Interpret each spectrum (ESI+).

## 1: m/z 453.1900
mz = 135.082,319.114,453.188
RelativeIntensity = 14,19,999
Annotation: Ion formula probably C24H30NaO7+. A better scan would help confirm this. Observed at 277 s.

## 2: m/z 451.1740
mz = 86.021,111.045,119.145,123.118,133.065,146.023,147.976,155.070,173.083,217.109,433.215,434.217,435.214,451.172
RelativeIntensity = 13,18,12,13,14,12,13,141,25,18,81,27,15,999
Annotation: Ion formula probably C24H28NaO7+. Another ion of the same compound would help confirm this. Observed at 263 s.
Fragment ions: m/z 111.045 C6H7O2+ | m/z 123.118 C9H15+ | m/z 133.065 C9H9O+ | m/z 155.070 C8H11O3+ | m/z 451.172 precursor

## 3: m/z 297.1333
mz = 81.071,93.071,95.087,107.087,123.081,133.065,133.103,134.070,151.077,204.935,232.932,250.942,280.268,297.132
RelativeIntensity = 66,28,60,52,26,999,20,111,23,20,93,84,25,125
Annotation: Likely formula C15H20O6 ([M+H]+, ion C15H21O6+). Observed at 274 s.
Fragment ions: m/z 95.087 C7H11+ | m/z 107.087 C8H11+ | m/z 133.065 C9H9O+ | m/z 297.132 precursor

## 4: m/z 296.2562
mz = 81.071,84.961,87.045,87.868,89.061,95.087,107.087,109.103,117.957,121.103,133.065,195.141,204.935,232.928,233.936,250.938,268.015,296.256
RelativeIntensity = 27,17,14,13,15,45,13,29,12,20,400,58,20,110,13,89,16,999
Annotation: Ion formula probably C16H35NNaO2+. Another ion of the same compound would help confirm this. Observed at 264 s.

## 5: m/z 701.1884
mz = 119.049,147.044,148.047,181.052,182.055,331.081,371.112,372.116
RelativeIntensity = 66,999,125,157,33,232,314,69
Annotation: Ion formula probably C37H33O14+. A better scan would help confirm this. Observed at 280 s.
Fragment ions: m/z 119.049 C8H7O+ | m/z 147.044 C9H7O2+ | m/z 331.081 C17H15O7+ | m/z 371.112 C20H19O7+

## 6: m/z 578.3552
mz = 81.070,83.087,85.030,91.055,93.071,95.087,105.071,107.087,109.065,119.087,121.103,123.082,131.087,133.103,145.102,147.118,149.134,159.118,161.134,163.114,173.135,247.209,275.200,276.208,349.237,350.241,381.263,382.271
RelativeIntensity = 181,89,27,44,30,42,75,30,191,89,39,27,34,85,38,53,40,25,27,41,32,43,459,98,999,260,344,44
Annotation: Likely formula C28H48O11 ([M+NH4]+, ion C28H52NO11+). Observed at 265 s.

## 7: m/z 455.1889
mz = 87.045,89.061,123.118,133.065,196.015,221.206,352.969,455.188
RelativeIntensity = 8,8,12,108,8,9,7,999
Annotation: Tentatively 1,4,7,14,17,20-hexaoxacyclohexacosane-8,13,21,26-tetrone, O=C1CCCCC(=O)OCCOCCOC(=O)CCCCC(=O)OCCOCCO1 (C20H32O10, [M+Na]+). Another ion of the same compound would help confirm this. Observed at 267 s.
Fragment ions: m/z 87.045 C4H7O2+ | m/z 89.061 C4H9O2+ | m/z 133.065 C9H9O+ | m/z 455.188 precursor

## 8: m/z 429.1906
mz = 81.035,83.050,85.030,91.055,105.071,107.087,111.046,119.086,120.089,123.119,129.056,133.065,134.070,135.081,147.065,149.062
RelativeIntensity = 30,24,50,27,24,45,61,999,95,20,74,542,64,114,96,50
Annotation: Ion formula probably C24H29O7+. Observed at 262 s.
Fragment ions: m/z 107.087 C8H11+ | m/z 119.086 C9H11+ | m/z 133.065 C9H9O+ | m/z 135.081 C9H11O+ | m/z 147.065 C6H11O4+

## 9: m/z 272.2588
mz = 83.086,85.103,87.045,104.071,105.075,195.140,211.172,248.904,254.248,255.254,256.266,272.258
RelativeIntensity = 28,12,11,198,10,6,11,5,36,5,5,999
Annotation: Likely 2-(Dodecyldimethylammonio)acetate, CCCCCCCCCCCC[N+](C)(C)CC(=O)[O-] or a close isomer (C16H33NO2, [M+H]+). Class: Carboxylic acids and derivatives. Observed at 272 s.
Fragment ions: m/z 83.086 C6H11+ | m/z 104.071 C4H10NO2+ | m/z 254.248 C16H32NO+ (H2O lost) | m/z 272.258 precursor
Possible structures for C16H33NO2 [M+H]+ (probability): 2-(Dodecyldimethylammonio)acetate, CCCCCCCCCCCC[N+](C)(C)CC(=O)[O-] 0.76 | other 0.24

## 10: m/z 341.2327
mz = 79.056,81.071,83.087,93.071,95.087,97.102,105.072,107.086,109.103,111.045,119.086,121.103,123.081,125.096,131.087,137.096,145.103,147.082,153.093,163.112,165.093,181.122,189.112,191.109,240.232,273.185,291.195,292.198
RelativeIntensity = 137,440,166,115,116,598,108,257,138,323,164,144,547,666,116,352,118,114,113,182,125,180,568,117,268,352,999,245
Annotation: A weak lead: FA 18:3;O3 methyl ester, C19H32O5, [M+H]+. Observed at 267 s.
Fragment ions: m/z 81.071 C6H9+ | m/z 97.102 C7H13+ | m/z 107.086 C8H11+ | m/z 111.045 C6H7O2+ | m/z 119.086 C9H11+ | m/z 123.081 C8H11O+ | m/z 125.096 C8H13O+ | m/z 137.096 C9H13O+ | m/z 163.112 C11H15O+ | m/z 181.122 C11H17O2+ | m/z 189.112 C9H17O4+ | m/z 273.185 C18H25O2+ (CH8O3 lost) | m/z 291.195 C18H27O3+ (CH6O2 lost)

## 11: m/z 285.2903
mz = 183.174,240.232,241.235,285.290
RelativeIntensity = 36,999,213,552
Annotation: Likely N-[3-(Dimethylamino)propyl]dodecanamide, CCCCCCCCCCCC(=O)NCCCN(C)C or a close isomer (C17H36N2O, [M+H]+). Class: Fatty Acyls. Observed at 264 s.
Fragment ions: m/z 240.232 C15H30NO+ (C2H7N lost) | m/z 285.290 precursor
Possible structures for C17H36N2O [M+H]+ (probability): N-[3-(Dimethylamino)propyl]dodecanamide, CCCCCCCCCCCC(=O)NCCCN(C)C 0.90 | other 0.10

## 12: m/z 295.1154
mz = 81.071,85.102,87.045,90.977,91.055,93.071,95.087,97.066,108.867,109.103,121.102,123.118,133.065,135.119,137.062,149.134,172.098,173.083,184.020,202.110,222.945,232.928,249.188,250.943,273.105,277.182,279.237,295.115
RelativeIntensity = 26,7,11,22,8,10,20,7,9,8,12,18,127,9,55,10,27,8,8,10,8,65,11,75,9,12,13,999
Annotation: Ion formula probably C13H20NaO6+. Another ion of the same compound would help confirm this. Observed at 267 s.

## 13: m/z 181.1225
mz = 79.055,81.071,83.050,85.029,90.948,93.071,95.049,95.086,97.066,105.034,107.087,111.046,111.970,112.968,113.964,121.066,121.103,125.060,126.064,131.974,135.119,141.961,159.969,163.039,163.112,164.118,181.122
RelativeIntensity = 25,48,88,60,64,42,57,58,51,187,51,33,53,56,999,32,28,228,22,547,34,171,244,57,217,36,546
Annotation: Composition C11H17O2+; not identified further. A better scan would help confirm this. Some main peaks are unassigned, so the spectrum may be mixed. Observed at 276 s.

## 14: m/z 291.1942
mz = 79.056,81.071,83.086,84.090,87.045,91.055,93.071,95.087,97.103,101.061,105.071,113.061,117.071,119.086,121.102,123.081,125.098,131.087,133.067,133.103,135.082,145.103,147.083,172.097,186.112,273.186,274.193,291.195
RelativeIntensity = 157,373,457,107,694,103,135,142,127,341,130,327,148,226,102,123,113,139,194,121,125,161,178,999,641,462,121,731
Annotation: Ion formula probably C18H27O3+. Observed at 266 s.

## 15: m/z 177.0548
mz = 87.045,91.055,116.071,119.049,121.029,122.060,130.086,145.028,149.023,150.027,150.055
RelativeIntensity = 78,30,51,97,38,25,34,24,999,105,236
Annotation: Ion formula probably C10H9O3+. May be an in-source fragment. Observed at 267 s.
Fragment ions: m/z 119.049 C8H7O+ (C2H2O2 lost) | m/z 149.023 C8H5O3+ (C2H4 lost)

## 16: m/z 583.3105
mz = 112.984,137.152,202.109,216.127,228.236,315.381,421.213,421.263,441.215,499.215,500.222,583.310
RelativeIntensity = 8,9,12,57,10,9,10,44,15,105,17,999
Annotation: Composition C28H48NaO11+; not identified further. Another ion of the same compound would help confirm this. Observed at 265 s.

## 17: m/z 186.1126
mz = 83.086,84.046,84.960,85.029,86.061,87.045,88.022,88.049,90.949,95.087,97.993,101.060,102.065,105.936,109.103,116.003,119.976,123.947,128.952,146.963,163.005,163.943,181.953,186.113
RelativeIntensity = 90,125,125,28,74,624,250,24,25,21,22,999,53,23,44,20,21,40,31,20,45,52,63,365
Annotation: Ion formula probably C9H16NO3+. Observed at 278 s.
Fragment ions: m/z 83.086 C6H11+ | m/z 86.061 C4H8NO+ | m/z 87.045 C4H7O2+ (C5H9NO lost) | m/z 101.060 C5H9O2+ (C4H7NO lost) | m/z 186.113 precursor

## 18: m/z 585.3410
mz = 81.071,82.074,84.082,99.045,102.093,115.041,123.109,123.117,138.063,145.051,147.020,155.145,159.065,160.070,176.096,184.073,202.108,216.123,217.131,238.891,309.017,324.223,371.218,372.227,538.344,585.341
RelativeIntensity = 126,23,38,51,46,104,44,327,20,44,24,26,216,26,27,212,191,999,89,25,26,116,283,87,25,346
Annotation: Ion formula probably C29H49N2O10+. Observed at 261 s.
Fragment ions: m/z 123.117 C9H15+ | m/z 159.065 C7H11O4+ | m/z 184.073 C9H12O4+• | m/z 202.108 C9H16NO4+ | m/z 216.123 C10H18NO4+ | m/z 371.218 C18H31N2O6+ | m/z 585.341 precursor

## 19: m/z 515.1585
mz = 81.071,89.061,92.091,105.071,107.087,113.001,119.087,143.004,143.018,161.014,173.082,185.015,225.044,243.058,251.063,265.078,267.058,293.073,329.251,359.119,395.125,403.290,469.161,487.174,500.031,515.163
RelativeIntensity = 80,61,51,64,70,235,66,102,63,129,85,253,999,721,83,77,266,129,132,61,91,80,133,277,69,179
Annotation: Likely metal adduct ion. Observed at 279 s.

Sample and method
Organism or sample type: Zea mays
MS platform: Q-Exactive
Health: infected
Method: Q-Exactive LC-MS/MS
Data set: 3D-Maize I
Accession: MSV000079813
